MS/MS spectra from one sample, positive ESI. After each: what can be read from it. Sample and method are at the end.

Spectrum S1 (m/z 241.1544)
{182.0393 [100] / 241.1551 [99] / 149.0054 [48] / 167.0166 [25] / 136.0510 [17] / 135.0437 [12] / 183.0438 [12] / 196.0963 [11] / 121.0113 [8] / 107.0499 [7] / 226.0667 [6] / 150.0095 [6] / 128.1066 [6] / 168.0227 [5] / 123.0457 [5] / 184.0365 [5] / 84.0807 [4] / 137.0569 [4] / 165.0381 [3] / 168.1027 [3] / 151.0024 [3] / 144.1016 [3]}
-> Ion formula C12H21N2O3+; adduct and structure open. A better scan would help confirm this. Much of the strong signal is not assigned to this ion. It comes off at 26 s.

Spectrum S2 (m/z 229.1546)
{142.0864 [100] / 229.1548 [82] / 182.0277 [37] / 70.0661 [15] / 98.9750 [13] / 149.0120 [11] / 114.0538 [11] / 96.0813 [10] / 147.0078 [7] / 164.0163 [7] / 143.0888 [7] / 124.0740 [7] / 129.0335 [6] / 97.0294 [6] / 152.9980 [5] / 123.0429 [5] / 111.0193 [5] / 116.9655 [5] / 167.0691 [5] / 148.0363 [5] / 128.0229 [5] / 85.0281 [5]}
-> [M]+ of C11H21N2O3; best candidate, uncertain: Tmap, CC(C(=O)N1CCCC1C(=O)[O-])[N+](C)(C)C. A better scan would help confirm this. Estimated probability 0.63. It comes off at 26 s.
Peaks: m/z 229.1548 precursor | m/z 142.0864 C7H12NO2+ (C4H9NO lost) | m/z 111.0193 C4H3N2O2+ (C7H18O lost) | m/z 96.0813 C6H10N+ (C5H11NO3 lost) | m/z 85.0281 C4H5O2+ (C7H16N2O lost)
Possible structures for C11H20N2O3 [M]+ (probability): 0.63 Tmap, CC(C(=O)N1CCCC1C(=O)[O-])[N+](C)(C)C | 0.37 not listed

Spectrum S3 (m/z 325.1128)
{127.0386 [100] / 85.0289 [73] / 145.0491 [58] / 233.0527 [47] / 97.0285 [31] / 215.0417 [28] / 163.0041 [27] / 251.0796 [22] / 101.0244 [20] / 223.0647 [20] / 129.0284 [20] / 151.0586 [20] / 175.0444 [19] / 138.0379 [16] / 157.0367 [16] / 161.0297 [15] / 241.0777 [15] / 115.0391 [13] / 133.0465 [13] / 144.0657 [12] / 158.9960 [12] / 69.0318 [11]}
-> Ion formula C12H21O10+; adduct and structure open. It comes off at 23 s.

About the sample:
Species: Malus domestica
Acquired on: maXis
Sample metadata: material: apple cider; strain: Ribston Pippin
Keywords: apple cider
